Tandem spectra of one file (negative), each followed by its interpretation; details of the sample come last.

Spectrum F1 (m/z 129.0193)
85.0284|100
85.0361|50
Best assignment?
Losses from the precursor: CO2 to 85.0284. Likely formula C5H8O5 ([M-H-H2O]-, ion C5H5O4-). This ion alone may not settle the call. Estimated probability 0.80. tR 6.7 min.

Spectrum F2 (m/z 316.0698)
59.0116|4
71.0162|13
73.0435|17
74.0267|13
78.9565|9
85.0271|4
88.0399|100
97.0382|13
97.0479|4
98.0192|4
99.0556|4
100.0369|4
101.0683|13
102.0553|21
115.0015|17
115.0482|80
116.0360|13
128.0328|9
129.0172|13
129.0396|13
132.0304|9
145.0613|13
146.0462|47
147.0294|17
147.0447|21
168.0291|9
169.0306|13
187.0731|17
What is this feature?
Small ions: 102.0553 C4H8NO2-, 88.0399 C3H6NO2-. The spectrum may be mixed. tR 6.7 min.

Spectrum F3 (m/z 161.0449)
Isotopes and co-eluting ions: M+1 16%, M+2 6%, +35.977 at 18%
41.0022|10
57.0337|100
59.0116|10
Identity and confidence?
Likely formula C6H10O5 ([M-H]-, ion C6H9O5-). Estimated probability 0.98. tR 6.8 min.
Structure candidates for C6H10O5 [M-H]-, most likely first: Meglutol, CC(O)(CC(=O)O)CC(=O)O (0.25); 3-hydroxy-4-methoxy-3-methyl-4-oxobutanoic acid, COC(=O)C(C)(O)CC(=O)O (0.05); something else (0.70)

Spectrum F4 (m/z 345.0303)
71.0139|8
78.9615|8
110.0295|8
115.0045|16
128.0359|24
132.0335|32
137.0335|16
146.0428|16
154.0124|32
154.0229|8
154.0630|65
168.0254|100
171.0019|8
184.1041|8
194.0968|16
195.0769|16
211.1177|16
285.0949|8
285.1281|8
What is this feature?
Small ions: 115.0045 C4H3O4-, 71.0139 C3H3O2-. tR 6.8 min.

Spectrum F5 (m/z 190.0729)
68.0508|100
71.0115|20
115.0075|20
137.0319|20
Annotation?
Likely formula C7H13NO5 ([M-H]-, ion C7H12NO5-). Estimated probability 0.70. The spectrum may be mixed. tR 6.8 min.
Structure candidates for C7H13NO5 [M-H]-, most likely first: 2-(3-hydroxypropylamino)butanedioic acid, O=C(O)CC(NCCCO)C(=O)O (0.07); 2-(2-hydroxypropylamino)butanedioic acid, CC(O)CNC(CC(=O)O)C(=O)O (0.03); something else (0.90)

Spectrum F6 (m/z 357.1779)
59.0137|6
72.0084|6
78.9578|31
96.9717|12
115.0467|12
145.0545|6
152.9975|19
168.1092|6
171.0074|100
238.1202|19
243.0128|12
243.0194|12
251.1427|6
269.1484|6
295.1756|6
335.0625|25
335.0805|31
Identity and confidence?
Small ions: 72.0084 C2H2NO2-, 59.0137 C2H3O2-. The spectrum may be mixed. tR 6.8 min.

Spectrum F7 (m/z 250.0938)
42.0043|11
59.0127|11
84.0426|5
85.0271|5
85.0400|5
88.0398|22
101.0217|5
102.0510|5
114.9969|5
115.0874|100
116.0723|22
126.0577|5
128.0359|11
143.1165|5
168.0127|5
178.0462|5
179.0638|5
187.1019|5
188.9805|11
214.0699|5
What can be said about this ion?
Losses from the precursor: C6H10O5 to 88.0398. Ion formula probably C9H16NO7-. This ion alone may not settle the call. Much of the strong signal is not assigned to this ion. tR 6.9 min.

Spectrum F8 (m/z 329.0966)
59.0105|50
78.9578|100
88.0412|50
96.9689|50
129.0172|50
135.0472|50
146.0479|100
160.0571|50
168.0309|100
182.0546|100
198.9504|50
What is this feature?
Ion formula C11H18N2NaO8-; adduct and structure open. This ion alone may not settle the call. Estimated probability 0.91. tR 6.9 min.

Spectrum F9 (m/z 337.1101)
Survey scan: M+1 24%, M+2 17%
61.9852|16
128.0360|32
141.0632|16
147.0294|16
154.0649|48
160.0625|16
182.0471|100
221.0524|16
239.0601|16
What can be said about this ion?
Ion formula probably C13H17N6O3S-. This ion alone may not settle the call. Estimated probability 0.73. tR 6.9 min.

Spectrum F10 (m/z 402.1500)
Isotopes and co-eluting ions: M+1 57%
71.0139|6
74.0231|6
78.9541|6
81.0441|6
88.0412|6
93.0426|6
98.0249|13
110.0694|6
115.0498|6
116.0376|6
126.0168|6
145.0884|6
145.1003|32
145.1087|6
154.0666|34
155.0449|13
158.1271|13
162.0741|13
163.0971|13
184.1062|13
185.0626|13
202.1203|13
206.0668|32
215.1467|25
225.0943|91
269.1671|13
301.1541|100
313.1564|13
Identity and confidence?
Small ions: 98.0249 C4H4NO2-, 88.0412 C3H6NO2-, 71.0139 C3H3O2-. tR 6.9 min.

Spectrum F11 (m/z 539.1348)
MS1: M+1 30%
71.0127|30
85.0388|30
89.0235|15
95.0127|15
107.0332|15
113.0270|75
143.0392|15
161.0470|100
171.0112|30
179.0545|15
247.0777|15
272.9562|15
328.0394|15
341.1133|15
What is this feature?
Small ions: 89.0235 C3H5O3-, 71.0127 C3H3O2-. tR 7.0 min.

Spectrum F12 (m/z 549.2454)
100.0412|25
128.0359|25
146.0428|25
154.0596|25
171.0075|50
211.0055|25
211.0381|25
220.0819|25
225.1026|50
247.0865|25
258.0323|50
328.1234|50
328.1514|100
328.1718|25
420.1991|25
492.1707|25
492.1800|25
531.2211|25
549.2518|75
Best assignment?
Losses from the precursor: C5H7NO3 to 420.1991. Small ions: 100.0412 C4H6NO2-. tR 7.0 min.

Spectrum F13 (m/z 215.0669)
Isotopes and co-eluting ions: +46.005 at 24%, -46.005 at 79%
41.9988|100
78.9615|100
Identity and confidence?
Ion formula probably C8H11N2O5-. This ion alone may not settle the call. Estimated probability 0.88. tR 7.0 min.

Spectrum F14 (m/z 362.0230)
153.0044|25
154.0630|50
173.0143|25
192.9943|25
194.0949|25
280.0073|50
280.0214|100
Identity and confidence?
Unassigned. tR 7.0 min.

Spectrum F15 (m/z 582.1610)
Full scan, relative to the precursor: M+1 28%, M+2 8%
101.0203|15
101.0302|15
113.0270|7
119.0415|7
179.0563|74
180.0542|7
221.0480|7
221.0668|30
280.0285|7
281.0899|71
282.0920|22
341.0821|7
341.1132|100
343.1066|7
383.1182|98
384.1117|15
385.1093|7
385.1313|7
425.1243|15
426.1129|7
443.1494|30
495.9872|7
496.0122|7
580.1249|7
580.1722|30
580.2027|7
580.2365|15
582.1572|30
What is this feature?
Ion formula probably C20H35ClNO16-. What was isolated is the M+2 isotope of that ion. Estimated probability 0.64. tR 7.0 min.

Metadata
Organism: Homo sapiens
Acquired on: ABI Sciex 6600 TripleTOF
Preparation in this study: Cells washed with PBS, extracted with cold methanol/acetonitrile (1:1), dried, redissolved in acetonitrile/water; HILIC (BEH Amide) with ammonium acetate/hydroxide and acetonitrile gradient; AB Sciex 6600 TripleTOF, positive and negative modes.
Genotype: circLARP2 knockout
Material: Cultured cells
Strain: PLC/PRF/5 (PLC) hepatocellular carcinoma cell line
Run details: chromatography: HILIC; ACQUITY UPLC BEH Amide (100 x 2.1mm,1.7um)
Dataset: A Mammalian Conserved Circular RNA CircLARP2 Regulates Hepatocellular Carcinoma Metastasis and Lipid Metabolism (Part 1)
